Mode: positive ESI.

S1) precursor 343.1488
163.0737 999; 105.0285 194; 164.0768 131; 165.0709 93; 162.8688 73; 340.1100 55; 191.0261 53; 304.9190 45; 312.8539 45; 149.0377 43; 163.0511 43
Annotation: Formula candidates: C15H23N2O7+ (68% of fragment height). Eluted at 7 s.

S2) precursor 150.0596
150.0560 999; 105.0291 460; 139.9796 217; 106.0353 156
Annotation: Best ion formula, uncertain: C7H10NaO2+. What was isolated is the M+1 isotope of that ion. Estimated probability 0.81. Eluted at 8 s.

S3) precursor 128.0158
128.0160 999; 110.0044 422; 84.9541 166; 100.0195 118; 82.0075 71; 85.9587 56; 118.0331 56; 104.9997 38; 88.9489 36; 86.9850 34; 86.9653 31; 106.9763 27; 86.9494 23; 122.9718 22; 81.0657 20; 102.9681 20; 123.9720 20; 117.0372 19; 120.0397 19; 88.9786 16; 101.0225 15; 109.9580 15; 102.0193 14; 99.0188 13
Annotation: [M+H]+ of C5H5NOS; best candidate, uncertain: Pyrithione, On1ccccc1=S. Class: Pyridines and derivatives. Estimated probability 0.64. Eluted at 12 s.
Peak formulas, by exact mass: 128.0160 = C5H6NOS+ (precursor); 110.0044 = C5H4NS+; 100.0195 = C4H6NS+
Ranked candidates for C5H5NOS [M+H]+: Pyrithione, On1ccccc1=S: 64%; other: 36%

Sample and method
Organism: Homo sapiens
Mass spectrometer: maXis
Study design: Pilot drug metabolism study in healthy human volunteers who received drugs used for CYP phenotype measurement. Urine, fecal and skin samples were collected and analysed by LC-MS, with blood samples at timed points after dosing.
Clinical group: healthy
Material: skin
Dataset: DrugMetabolism
